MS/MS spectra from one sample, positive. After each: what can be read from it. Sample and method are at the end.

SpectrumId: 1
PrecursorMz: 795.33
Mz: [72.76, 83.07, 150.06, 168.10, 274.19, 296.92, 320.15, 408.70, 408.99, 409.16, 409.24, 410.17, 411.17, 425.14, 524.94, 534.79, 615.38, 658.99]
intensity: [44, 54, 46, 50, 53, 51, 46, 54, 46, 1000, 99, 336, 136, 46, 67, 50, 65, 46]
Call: Ion formula probably C44H52NaO12+. Another ion of the same compound would help confirm this. Confidence 0.55. RT = 5.8 min

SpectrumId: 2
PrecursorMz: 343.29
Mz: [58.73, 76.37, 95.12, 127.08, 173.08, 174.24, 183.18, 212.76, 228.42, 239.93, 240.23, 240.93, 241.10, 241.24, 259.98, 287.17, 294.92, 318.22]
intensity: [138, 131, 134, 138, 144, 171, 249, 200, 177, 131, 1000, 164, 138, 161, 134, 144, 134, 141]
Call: Ion formula probably C19H39N2O3+. A better scan would help confirm this. RT = 5.5 min

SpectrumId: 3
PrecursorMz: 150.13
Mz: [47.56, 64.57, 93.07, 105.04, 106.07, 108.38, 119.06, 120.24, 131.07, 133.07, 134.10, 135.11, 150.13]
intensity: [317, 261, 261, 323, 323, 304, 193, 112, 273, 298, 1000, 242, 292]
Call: Ion formula probably C10H16N+. This spectrum alone may not be enough to confirm it. RT = 8.3 min

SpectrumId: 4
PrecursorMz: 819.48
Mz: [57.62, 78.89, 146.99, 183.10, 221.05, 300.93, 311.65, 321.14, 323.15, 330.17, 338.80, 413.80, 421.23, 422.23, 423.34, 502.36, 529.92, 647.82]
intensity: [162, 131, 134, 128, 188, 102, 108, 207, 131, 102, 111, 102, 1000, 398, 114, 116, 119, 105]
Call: [2M+Na]+ of C18H39O7P; probably Tri(butoxyethyl)phosphate, CCCCOCCOP(=O)(OCCOCCCC)OCCOCCCC or a near isomer. Another ion of the same compound would help confirm this. Confidence 0.72. RT = 6.9 min

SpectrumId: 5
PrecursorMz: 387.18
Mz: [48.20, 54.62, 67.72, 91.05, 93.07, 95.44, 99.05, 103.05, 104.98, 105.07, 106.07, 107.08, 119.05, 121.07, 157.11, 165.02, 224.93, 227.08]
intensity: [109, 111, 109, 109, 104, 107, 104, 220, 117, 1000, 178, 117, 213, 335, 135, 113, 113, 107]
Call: Ion formula probably C22H27O6+. A better scan would help confirm this. RT = 5.8 min

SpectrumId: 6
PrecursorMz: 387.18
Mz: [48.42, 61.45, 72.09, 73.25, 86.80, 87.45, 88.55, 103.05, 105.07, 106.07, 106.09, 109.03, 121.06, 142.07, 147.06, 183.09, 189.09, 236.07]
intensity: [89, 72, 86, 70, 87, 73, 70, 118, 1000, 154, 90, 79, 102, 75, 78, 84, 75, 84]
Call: Ion formula probably C22H27O6+. A better scan would help confirm this. Confidence 0.61. RT = 5.8 min.
Candidates for C22H26O6 [M+H]+, with the chance of each: Cc1ccc(C2OC3COC(c4ccc(C)cc4)OC3C(C(O)CO)O2)cc1: 24%; Cc1ccc(C2OC3COC(c4ccccc4C)OC3C(C(O)CO)O2)cc1: 4%; Cc1cccc(C2OC3COC(c4cccc(C)c4)OC3C(C(O)CO)O2)c1: 4%; none of these: 68%

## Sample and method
Study organism: Actinomyces
MS platform: maXis
Dataset: ICBG Stuffs Upload
